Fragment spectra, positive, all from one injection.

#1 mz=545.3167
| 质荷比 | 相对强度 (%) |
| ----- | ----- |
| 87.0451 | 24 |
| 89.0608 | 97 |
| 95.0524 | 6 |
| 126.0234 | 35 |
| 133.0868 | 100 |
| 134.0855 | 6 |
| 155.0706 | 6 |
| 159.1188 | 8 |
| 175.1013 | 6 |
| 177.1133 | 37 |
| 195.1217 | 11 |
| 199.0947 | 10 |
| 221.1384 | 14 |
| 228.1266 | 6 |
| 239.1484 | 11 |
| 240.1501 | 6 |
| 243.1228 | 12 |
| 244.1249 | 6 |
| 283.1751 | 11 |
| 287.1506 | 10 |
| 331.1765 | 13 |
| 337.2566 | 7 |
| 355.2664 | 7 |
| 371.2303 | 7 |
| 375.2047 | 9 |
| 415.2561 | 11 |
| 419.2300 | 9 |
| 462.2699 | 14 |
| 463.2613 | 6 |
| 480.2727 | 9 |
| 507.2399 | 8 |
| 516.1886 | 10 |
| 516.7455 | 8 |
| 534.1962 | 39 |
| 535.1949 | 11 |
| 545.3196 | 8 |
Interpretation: Best ion formula, uncertain: C24H49O13+. It comes off at 4.8 min.
Peak formulas, by exact mass: m/z 87.0451 C4H7O2+ | m/z 89.0608 C4H9O2+ | m/z 133.0868 C6H13O3+ | m/z 155.0706 C8H11O3+ | m/z 177.1133 C8H17O4+ | m/z 221.1384 C10H21O5+ | m/z 243.1228 C12H19O5+ | m/z 287.1506 C14H23O6+ | m/z 371.2303 C16H35O9+ (loss of C8H14O4) | m/z 415.2561 C18H39O10+ (loss of C6H10O3) | m/z 545.3196 C24H49O13+ precursor

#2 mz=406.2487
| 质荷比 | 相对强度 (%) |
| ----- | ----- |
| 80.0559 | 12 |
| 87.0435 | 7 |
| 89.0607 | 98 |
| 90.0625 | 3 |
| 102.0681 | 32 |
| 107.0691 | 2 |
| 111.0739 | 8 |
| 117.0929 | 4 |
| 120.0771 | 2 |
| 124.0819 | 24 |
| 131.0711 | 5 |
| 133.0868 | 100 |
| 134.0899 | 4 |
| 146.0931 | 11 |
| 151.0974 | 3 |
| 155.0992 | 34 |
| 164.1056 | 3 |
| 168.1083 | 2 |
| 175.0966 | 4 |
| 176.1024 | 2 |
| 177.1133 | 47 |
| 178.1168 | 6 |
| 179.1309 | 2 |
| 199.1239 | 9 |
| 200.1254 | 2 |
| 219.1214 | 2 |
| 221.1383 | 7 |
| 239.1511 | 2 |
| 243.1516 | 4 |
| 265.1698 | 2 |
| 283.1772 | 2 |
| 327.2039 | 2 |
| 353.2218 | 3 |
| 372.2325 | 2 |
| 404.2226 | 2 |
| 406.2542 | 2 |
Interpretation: By mass alone: 146.0931 C5H12N3O2+, 133.0868 C6H13O3+, 89.0607 C4H9O2+. Commonly read as 133.0868 (polyethylene glycol unit), 89.0607 (polyethylene glycol unit), though other structures fit. No formula scored well. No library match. It comes off at 4.8 min.

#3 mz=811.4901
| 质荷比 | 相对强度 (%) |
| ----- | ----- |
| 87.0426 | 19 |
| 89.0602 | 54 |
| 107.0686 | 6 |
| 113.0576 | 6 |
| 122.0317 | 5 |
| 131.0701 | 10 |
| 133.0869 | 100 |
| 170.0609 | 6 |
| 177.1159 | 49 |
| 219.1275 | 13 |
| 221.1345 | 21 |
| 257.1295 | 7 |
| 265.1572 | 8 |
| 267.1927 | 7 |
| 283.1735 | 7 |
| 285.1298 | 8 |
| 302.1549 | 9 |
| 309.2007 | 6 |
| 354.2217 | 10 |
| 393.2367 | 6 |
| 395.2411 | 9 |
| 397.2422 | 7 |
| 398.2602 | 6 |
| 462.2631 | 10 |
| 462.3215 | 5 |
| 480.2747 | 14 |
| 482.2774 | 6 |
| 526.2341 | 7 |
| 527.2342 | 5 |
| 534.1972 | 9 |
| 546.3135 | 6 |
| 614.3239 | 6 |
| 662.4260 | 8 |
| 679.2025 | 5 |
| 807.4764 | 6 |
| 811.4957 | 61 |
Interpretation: Best ion formula, uncertain: C36H75O19+. Likely class: Organooxygen compounds. This scan alone may not settle the call. It comes off at 4.8 min.
Candidates for C36H74O19 [M+H]+, with the chance of each: 0.28 OCCOCCOCCOCCOCCOCCOCCOCCOCCOCCOCCOCCOCCOCCOCCOCCOCCOCCO | 0.72 something else
Peak formulas, by exact mass: m/z 89.0602 C4H9O2+ | m/z 131.0701 C6H11O3+ | m/z 133.0869 C6H13O3+ | m/z 221.1345 C17H17+ | m/z 285.1298 C21H17O+ | m/z 395.2411 C29H31O+ | m/z 811.4957 C36H75O19+ precursor

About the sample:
Source: Mus musculus
Mass spectrometer: maXis 4G
Preparation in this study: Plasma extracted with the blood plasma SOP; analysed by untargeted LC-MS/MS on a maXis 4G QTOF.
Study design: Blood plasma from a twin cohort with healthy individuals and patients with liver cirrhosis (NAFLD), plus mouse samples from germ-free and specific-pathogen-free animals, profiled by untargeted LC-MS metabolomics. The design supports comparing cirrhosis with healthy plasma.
Group: germ-free mouse
Project: Nobel twin study blood plasma
